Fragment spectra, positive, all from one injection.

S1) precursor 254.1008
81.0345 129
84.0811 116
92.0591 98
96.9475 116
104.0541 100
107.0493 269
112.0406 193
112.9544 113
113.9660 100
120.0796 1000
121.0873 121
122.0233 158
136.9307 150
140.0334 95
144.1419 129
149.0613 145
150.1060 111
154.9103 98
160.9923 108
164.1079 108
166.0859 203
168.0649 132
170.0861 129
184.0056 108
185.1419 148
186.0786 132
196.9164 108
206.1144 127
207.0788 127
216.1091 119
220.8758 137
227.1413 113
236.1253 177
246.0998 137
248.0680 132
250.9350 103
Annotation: Best ion formula, uncertain: C12H16NO5+. A better scan would help confirm this. Some main peaks are unassigned, so the spectrum may be mixed. Eluted at 1.9 min.

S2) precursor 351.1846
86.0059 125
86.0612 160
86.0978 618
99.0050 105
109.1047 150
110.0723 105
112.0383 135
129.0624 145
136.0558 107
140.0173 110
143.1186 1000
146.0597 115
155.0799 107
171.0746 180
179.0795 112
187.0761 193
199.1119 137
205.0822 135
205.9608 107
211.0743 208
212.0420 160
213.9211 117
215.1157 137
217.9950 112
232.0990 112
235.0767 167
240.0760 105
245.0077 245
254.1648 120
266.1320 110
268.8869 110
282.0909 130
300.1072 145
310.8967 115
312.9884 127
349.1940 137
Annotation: Best ion formula, uncertain: C19H28ClN2O2+. A better scan would help confirm this. Eluted at 1.8 min.

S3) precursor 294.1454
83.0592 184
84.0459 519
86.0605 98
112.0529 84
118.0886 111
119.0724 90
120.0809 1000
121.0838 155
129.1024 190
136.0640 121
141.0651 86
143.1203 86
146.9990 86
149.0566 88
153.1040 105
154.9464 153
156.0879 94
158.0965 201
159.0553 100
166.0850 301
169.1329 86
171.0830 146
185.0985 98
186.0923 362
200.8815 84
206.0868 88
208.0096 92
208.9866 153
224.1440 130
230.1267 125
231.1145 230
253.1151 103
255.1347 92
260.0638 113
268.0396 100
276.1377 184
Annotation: C14H20N3O4+; most likely C14H19N3O4 as [M+H]+. No structure assigned. Eluted at 1.9 min.

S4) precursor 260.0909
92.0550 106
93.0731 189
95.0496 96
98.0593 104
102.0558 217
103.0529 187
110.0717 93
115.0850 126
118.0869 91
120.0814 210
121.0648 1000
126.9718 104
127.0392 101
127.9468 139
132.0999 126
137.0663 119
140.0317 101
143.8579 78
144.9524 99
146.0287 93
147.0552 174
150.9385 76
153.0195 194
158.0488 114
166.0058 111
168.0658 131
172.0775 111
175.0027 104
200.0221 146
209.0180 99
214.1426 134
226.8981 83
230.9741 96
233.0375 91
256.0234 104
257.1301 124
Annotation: Best ion formula, uncertain: C14H14NO4+. A better scan would help confirm this. Eluted at 1.9 min.

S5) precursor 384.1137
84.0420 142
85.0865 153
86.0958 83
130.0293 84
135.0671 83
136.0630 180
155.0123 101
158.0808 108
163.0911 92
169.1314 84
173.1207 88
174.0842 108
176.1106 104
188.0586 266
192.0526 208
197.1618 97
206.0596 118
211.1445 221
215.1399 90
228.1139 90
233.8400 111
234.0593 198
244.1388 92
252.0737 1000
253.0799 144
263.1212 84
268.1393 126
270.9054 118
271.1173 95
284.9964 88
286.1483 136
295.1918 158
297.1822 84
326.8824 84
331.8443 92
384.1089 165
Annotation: [M+H]+ of C14H17N5O8; best candidate, uncertain: S-N6-succinyladenosine, O=C(O)CC(Nc1ncnc2c1ncn2C1OC(CO)C(O)C1O)C(=O)O. Confidence 0.63. Eluted at 1.9 min.
Chance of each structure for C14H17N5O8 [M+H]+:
S-N6-succinyladenosine, O=C(O)CC(Nc1ncnc2c1ncn2C1OC(CO)C(O)C1O)C(=O)O (63%)
not listed (37%)
Peak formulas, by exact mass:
86.0958 C5H12N+
135.0671 C6H7N4+
136.0630 C7H8N2O+•
158.0808 C7H12NO3+
188.0586 C10H8N2O2+•
192.0526 C7H6N5O2+
228.1139 C13H14N3O+
234.0593 C6H10N4O6+•
252.0737 C9H10N5O4+
268.1393 C11H18N5O3+

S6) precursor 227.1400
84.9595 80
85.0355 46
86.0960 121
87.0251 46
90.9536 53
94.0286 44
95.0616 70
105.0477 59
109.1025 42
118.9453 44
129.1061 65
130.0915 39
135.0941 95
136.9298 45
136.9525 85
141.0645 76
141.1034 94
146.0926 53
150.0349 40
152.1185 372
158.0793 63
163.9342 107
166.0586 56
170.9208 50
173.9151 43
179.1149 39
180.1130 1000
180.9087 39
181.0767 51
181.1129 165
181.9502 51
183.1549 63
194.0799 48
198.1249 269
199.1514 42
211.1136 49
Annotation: Small ions: 141.1034 C7H13N2O+, 86.0960 C5H12N+. Eluted at 1.6 min.

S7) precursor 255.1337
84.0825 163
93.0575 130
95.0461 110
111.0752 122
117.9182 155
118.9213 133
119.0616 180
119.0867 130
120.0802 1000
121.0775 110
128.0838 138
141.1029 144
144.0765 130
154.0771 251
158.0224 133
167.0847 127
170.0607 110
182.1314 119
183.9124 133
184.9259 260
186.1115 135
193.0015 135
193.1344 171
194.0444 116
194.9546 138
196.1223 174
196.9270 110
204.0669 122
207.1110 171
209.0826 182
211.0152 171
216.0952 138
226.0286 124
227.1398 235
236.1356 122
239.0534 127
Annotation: Best ion formula, uncertain: C12H19N2O4+. Eluted at 1.7 min.

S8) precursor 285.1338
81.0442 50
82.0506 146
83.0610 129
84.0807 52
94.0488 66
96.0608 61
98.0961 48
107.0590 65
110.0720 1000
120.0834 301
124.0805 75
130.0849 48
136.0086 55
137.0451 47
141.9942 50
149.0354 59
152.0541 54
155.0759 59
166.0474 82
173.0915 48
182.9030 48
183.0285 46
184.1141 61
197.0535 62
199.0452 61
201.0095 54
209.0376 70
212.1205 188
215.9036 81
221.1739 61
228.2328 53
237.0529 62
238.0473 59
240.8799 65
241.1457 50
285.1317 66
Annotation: Best ion formula, uncertain: C15H17N4O2+. Confidence 0.58. Eluted at 1.9 min.
Chance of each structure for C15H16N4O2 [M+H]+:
CYCLO(-HIS-PHE), O=C1NC(Cc2cnc[nH]2)C(=O)NC1Cc1ccccc1 (39%)
not listed (61%)
Peak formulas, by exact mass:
81.0442 C4H5N2+
83.0610 C4H7N2+
84.0807 C5H10N+
98.0961 C6H12N+
110.0720 C5H8N3+
137.0451 C5H5N4O+
149.0354 C7H5N2O2+
241.1457 C14H17N4+
285.1317 C15H17N4O2+ precursor

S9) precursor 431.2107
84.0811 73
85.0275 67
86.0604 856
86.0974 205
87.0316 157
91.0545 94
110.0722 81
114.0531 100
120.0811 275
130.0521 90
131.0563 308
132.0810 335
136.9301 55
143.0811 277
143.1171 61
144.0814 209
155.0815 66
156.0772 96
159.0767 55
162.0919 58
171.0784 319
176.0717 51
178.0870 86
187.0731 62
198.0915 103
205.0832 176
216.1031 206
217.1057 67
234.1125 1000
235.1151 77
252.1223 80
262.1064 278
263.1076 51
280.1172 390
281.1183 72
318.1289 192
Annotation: Small ions: 159.0767 C6H11N2O3+, 144.0814 C10H10N+, 143.0811 C6H11N2O2+, 132.0810 C9H10N+, 120.0811 C8H10N+, 91.0545 C7H7+, 86.0974 C5H12N+, 86.0604 C4H8NO+, 84.0811 C5H10N+. Formula candidates: C22H31N4O3S+, score 0.10. Eluted at 1.7 min.

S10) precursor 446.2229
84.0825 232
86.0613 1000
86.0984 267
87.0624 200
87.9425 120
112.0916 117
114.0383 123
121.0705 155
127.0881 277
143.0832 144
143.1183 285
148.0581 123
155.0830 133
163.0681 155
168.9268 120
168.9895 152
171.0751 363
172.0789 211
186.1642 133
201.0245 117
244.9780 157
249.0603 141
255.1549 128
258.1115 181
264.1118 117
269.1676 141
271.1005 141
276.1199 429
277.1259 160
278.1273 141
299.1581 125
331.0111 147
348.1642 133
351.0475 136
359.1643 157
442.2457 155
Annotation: Best ion formula, uncertain: C18H32N5O8+. A better scan would help confirm this. Eluted at 1.7 min.

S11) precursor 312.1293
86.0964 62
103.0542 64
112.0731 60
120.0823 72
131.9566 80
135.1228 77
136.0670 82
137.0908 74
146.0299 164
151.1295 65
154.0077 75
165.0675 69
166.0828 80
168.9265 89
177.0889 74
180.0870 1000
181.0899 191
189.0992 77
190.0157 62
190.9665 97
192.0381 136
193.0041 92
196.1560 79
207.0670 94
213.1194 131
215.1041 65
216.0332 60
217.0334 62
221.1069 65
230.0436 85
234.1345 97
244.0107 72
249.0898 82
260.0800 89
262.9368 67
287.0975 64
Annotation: [M+H]+ of C12H17N5O5; best candidate, uncertain: N2,N2-Dimethylguanosine, CN(C)c1nc2c(ncn2C2OC(CO)C(O)C2O)c(=O)[nH]1. A better scan would help confirm this. Confidence 0.51. Eluted at 1.9 min.
Chance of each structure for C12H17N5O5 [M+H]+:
N2,N2-Dimethylguanosine, CN(C)c1nc2c(ncn2C2OC(CO)C(O)C2O)c(=O)[nH]1 (51%)
not listed (49%)
Peak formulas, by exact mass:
86.0964 C5H12N+
103.0542 C8H7+
166.0828 C4H12N3O4+
180.0870 C6H14NO5+
189.0992 C6H13N4O3+
196.1560 C9H18N5+
215.1041 C9H15N2O4+
234.1345 C11H16N5O+

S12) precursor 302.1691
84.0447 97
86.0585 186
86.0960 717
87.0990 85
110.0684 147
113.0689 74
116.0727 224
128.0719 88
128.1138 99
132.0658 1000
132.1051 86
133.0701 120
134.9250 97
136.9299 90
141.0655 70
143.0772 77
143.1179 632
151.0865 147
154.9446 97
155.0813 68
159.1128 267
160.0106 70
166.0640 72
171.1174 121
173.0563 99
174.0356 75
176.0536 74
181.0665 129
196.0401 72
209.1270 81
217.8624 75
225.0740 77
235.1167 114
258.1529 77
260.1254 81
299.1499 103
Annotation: C13H24N3O5+; most likely C13H23N3O5 as [M+H]+. No structure assigned. A better scan would help confirm this. Confidence 0.75. Eluted at 1.7 min.
Chance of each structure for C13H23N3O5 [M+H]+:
CC(C)CC(NC(=O)CN)C(=O)N1CC(O)CC1C(=O)O (12%)
not listed (88%)
Peak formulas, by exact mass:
84.0447 C4H6NO+
86.0960 C5H12N+
132.0658 C5H10NO3+
141.0655 C6H9N2O2+
143.1179 C7H15N2O+
151.0865 C8H11N2O+
155.0813 C7H11N2O2+
159.1128 C7H15N2O2+
173.0563 C6H9N2O4+
260.1254 C10H18N3O5+

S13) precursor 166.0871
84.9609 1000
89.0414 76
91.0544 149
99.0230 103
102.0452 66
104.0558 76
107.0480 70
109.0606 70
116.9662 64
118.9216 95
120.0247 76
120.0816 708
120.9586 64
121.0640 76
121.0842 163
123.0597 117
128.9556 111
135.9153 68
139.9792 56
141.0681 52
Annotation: Neutral losses: CH2O2 to 120.0816, C2H5NO2 to 91.0544. Small ions: 120.0816 C8H10N+, 91.0544 C7H7+. Eluted at 1.9 min.

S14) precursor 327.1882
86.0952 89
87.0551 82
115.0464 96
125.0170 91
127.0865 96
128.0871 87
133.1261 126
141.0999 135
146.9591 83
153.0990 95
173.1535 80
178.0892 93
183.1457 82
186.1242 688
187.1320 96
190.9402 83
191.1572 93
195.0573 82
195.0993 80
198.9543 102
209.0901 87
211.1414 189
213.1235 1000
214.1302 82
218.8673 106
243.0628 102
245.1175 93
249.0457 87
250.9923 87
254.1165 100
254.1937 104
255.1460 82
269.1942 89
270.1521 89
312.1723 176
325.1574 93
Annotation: Small ions: 87.0551 C3H7N2O+. Eluted at 1.9 min.

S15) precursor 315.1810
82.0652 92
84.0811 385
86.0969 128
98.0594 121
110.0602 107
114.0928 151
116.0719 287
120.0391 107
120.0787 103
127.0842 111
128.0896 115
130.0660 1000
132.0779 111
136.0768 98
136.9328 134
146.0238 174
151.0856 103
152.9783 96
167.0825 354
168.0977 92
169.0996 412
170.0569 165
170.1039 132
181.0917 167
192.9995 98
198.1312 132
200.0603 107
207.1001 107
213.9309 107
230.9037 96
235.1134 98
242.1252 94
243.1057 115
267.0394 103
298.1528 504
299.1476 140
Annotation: Best ion formula, uncertain: C17H23N4O2+. Eluted at 1.8 min.

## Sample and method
Organism: Bacteroides fragilis
MS platform: maXis
Sample metadata: medium: fecal culture medium with bile salts; extract: methanol; material: bacterial culture; strain: Bacteroides fragilis CL03T12C07; method: polar C18 reverse phase, positive ESI, maXis Q-ToF; time: 72 h anaerobic incubation
Project: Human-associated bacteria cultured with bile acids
